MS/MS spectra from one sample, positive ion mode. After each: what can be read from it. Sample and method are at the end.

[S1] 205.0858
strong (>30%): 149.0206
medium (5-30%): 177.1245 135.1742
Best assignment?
C12H13O3+; most likely C12H12O3 as [M+H]+. No structure assigned. Some main peaks are unassigned, so the spectrum may be mixed. Eluted at 1427 s.

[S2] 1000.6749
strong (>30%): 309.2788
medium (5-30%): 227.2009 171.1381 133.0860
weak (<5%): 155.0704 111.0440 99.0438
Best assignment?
By mass alone: 171.1381 C10H19O2+, 133.0860 C6H13O3+. Formula: undetermined. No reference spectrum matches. Eluted at 1372 s.

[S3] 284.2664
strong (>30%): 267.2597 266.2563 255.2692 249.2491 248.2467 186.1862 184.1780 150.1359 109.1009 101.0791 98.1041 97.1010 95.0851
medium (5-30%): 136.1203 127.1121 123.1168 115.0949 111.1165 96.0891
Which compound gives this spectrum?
Losses from the precursor: H2O to 266.2563, 2 H2O to 248.2467. Formula: undetermined. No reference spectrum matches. Eluted at 1445 s.

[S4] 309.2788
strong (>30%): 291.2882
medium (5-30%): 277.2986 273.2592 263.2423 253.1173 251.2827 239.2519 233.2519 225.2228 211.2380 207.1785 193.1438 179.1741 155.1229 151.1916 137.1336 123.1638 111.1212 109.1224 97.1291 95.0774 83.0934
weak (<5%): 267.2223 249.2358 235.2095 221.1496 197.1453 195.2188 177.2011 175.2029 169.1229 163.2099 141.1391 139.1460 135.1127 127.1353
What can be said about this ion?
C20H37O2+; most likely C20H36O2 as [M+H]+. No structure assigned. Some main peaks are unassigned, so the spectrum may be mixed. Eluted at 1374 s.

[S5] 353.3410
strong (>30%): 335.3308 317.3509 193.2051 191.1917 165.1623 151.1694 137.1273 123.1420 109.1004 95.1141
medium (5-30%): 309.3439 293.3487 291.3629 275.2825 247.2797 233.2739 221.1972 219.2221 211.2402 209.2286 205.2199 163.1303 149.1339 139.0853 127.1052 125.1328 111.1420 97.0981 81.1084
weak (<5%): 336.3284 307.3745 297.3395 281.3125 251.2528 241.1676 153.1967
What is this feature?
Best ion formula, uncertain: C23H45O2+. Some main peaks are unassigned, so the spectrum may be mixed. Eluted at 1423 s.

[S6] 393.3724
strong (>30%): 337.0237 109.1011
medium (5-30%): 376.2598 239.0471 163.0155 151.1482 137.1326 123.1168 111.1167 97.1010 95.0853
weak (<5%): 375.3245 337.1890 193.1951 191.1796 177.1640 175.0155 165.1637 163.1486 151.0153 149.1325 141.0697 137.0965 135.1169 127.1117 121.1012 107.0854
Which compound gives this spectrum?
Best ion formula, uncertain: C26H49O2+. This scan alone may not settle the call. Eluted at 1384 s.

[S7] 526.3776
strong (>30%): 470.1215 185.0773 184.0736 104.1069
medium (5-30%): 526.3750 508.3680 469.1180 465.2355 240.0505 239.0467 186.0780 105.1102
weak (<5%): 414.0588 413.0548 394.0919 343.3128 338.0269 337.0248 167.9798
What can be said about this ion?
Best ion formula, uncertain: C26H55NO7P+. What was isolated is the M+2 isotope of that ion. Eluted at 1433 s.

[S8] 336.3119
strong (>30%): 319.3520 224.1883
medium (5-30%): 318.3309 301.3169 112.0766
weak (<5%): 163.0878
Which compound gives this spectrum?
Ion formula C19H38N5+; adduct and structure open. This scan alone may not settle the call. Eluted at 1419 s.

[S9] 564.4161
strong (>30%): 564.4164 [precursor] 508.3540 [C31H46N3O3+ (loss of C4H8)] 480.3591 [C30H46N3O2+ (loss of C5H8O)]
medium (5-30%): 424.2967 [C26H38N3O2+] 309.2792 [C20H37O2+]
weak (<5%): 546.4060 490.3449 396.3014
Identity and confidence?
Best ion formula, uncertain: C35H54N3O3+. Eluted at 1453 s.

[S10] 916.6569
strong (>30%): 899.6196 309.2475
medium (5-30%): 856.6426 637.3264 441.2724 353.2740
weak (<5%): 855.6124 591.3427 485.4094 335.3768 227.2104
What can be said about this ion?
Best ion formula, uncertain: C46H94NO16+. This scan alone may not settle the call. Eluted at 1362 s.

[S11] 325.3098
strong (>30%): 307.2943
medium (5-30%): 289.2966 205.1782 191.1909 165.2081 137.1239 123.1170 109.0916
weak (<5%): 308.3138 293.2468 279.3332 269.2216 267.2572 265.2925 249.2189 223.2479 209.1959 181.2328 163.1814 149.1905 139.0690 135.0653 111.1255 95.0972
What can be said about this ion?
Ion formula C21H41O2+; adduct and structure open. This scan alone may not settle the call. Some main peaks are unassigned, so the spectrum may be mixed. Eluted at 1443 s.

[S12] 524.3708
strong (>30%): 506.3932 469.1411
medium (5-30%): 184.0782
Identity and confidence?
Ion formula C26H55NO7P+; adduct and structure open. Some main peaks are unassigned, so the spectrum may be mixed. Eluted at 1422 s.

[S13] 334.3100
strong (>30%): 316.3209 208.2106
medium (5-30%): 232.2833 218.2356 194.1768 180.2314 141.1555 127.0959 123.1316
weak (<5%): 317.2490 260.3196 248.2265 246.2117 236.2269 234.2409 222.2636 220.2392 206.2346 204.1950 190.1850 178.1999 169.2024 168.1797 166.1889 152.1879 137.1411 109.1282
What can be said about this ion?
Ion formula C22H40NO+; adduct and structure open. This scan alone may not settle the call. Some main peaks are unassigned, so the spectrum may be mixed. Eluted at 1436 s.

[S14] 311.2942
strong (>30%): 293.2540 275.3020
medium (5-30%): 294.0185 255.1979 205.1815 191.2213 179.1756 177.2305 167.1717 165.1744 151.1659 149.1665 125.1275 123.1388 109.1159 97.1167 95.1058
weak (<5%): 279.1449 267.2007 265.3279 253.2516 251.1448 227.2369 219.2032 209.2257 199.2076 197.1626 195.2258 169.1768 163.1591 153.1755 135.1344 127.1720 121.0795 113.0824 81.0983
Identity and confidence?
Best ion formula, uncertain: C20H39O2+. Some main peaks are unassigned, so the spectrum may be mixed. Eluted at 1401 s.

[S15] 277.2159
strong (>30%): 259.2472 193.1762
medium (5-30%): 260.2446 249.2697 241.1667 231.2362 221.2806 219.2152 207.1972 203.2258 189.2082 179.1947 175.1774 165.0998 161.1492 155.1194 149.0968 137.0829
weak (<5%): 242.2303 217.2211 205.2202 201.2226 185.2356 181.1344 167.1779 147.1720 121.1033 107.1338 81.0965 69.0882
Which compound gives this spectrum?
Ion formula C18H29O2+; adduct and structure open. This scan alone may not settle the call. Some main peaks are unassigned, so the spectrum may be mixed. Eluted at 1389 s.

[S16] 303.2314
strong (>30%): 303.2321 [precursor] 202.1310 201.1277 [C14H17O+]
medium (5-30%): 177.0913 [C11H13O2+] 174.0996 173.0963 [C12H13O+] 149.0599 [C9H9O2+]
weak (<5%): 220.1417 219.1382 [C14H19O2+ (loss of C6H12)] 212.2382 178.0947 150.0633
Best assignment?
Best ion formula, uncertain: C20H31O2+. Eluted at 1381 s.

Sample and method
Sample origin: Homo sapiens
MS platform: LTQ Orbitrap Velos
This injection: treatment: mock infection; extract: MPLEx chloroform phase (lipids); method: lipidomics, positive mode, HSS T3 column, LTQ Orbitrap Velos; material: primary human microvascular endothelial cells; time: 24 h
Study: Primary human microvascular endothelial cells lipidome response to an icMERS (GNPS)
